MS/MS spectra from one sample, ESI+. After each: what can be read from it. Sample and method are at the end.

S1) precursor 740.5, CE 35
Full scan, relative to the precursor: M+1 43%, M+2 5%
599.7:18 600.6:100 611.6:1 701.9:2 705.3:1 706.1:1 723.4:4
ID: Tentatively the lipid PE 34:1 (C39H76NO8P, [M+Na]+). This ion alone may not settle the call. Confidence 0.67. RT 74.8 min.

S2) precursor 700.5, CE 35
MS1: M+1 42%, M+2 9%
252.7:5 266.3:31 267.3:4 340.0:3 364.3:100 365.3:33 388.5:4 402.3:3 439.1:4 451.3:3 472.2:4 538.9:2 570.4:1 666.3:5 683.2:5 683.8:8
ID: Best ion formula, uncertain: C39H75NO7P+. This ion alone may not settle the call. Confidence 0.63. RT 74.7 min.

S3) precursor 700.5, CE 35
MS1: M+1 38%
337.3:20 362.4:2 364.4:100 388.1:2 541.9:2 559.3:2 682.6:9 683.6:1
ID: Best ion formula, uncertain: C39H75NO7P+. This ion alone may not settle the call. Confidence 0.68. RT 75.3 min.

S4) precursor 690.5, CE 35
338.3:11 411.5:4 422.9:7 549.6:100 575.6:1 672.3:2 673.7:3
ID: Reads as inorganic or metal-containing ion. Confidence 0.65. The spectrum may be mixed. RT 75.0 min.

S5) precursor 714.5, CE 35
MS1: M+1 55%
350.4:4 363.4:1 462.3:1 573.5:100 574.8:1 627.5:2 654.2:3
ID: Best ion formula, uncertain: C39H73NO8P+. This scan alone may not settle the call. Confidence 0.74. RT 75.2 min.

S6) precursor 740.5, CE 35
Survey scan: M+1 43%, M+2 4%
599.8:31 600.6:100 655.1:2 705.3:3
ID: Best ion formula, uncertain: C39H76NNaO8P+. This ion alone may not settle the call. RT 75.3 min.

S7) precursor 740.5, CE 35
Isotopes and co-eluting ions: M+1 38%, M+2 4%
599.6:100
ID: Best ion formula, uncertain: C39H76NNaO8P+. This ion alone may not settle the call. RT 75.3 min.

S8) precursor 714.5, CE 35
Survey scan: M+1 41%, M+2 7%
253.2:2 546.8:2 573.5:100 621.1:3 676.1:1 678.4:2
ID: Best ion formula, uncertain: C39H73NO8P+. Confidence 0.75. RT 75.1 min.

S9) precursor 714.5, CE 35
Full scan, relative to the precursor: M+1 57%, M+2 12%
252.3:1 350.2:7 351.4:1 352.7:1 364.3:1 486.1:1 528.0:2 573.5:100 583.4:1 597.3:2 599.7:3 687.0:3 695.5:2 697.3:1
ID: Tentatively the lipid PE 34:3 (C39H72NO8P, [M+H]+). This scan alone may not settle the call. Confidence 0.70. RT 75.2 min.

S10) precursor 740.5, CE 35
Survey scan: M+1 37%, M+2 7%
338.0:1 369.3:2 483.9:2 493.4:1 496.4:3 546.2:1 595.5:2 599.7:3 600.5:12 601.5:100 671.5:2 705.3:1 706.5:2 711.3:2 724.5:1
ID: Best ion formula, uncertain: C39H76NNaO8P+. This ion alone may not settle the call. RT 74.9 min.

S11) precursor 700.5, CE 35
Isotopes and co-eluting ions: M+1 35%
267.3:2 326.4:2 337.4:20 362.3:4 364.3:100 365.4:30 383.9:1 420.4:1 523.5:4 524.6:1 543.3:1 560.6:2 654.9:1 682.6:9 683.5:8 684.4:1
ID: Best ion formula, uncertain: C39H75NO7P+. This ion alone may not settle the call. RT 74.7 min.

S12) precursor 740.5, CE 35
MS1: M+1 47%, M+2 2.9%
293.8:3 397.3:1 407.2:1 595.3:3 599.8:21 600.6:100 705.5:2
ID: Tentatively the lipid PE 34:1 (C39H76NO8P, [M+Na]+). This ion alone may not settle the call. Confidence 0.67. RT 74.9 min.

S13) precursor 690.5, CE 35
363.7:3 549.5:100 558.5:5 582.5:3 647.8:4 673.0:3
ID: Reads as inorganic or metal-containing ion. Confidence 0.65. RT 74.7 min.

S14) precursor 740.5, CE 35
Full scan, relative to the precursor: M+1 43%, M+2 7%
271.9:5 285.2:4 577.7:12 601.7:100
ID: Best ion formula, uncertain: C39H76NNaO8P+. This ion alone may not settle the call. RT 75.4 min.

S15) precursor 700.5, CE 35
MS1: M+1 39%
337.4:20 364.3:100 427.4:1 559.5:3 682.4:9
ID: Best ion formula, uncertain: C39H75NO7P+. This ion alone may not settle the call. RT 74.9 min.

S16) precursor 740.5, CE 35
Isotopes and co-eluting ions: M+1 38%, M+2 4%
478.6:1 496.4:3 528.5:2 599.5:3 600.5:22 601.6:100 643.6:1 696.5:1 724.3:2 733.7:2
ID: Best ion formula, uncertain: C41H75NO8P+. RT 75.3 min.

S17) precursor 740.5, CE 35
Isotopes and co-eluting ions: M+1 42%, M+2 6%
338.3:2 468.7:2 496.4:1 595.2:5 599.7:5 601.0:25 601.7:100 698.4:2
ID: Best ion formula, uncertain: C39H76NNaO8P+. This ion alone may not settle the call. RT 75.0 min.

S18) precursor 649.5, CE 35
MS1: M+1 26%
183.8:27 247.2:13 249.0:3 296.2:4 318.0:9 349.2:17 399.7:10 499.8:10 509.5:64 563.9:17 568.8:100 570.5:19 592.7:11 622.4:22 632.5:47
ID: Reads as inorganic or metal-containing ion. Confidence 0.65. RT 75.2 min.

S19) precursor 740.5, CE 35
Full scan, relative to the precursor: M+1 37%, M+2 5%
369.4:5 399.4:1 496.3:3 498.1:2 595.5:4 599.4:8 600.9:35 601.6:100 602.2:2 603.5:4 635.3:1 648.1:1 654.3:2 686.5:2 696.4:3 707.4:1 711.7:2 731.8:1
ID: Best ion formula, uncertain: C39H76NNaO8P+. This ion alone may not settle the call. RT 75.4 min.

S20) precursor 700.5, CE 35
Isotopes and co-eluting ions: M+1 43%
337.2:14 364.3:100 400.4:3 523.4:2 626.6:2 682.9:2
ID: Best ion formula, uncertain: C39H75NO7P+. This ion alone may not settle the call. RT 74.8 min.

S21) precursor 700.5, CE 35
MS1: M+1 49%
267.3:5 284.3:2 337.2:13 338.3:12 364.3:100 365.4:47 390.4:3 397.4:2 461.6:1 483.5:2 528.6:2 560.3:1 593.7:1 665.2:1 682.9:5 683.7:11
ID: Best ion formula, uncertain: C39H75NO7P+. This ion alone may not settle the call. Confidence 0.70. RT 75.5 min.

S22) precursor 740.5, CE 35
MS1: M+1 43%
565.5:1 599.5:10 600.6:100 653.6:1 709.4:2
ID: Tentatively the lipid PE 34:1 (C39H76NO8P, [M+Na]+). This ion alone may not settle the call. Confidence 0.62. RT 75.3 min.

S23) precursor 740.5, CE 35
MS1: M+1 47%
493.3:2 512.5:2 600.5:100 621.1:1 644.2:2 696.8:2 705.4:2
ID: Best ion formula, uncertain: C39H76NNaO8P+. This ion alone may not settle the call. RT 74.9 min.

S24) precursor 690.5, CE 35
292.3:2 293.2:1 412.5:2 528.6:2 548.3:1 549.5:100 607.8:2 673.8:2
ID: Reads as inorganic or metal-containing ion. Confidence 0.65. The spectrum may be mixed. RT 75.5 min.

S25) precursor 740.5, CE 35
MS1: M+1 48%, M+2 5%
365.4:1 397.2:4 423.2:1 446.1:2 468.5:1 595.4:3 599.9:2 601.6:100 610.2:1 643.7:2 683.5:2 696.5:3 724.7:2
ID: Best ion formula, uncertain: C39H76NNaO8P+. This ion alone may not settle the call. RT 75.0 min.

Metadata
Listed for the study as a whole: food metagenome, blank sample
Instrument: LTQ-FT (Thermo Fisher Scientific)
Run details: organism: food metagenome; food: Cheeses (processed)
Title: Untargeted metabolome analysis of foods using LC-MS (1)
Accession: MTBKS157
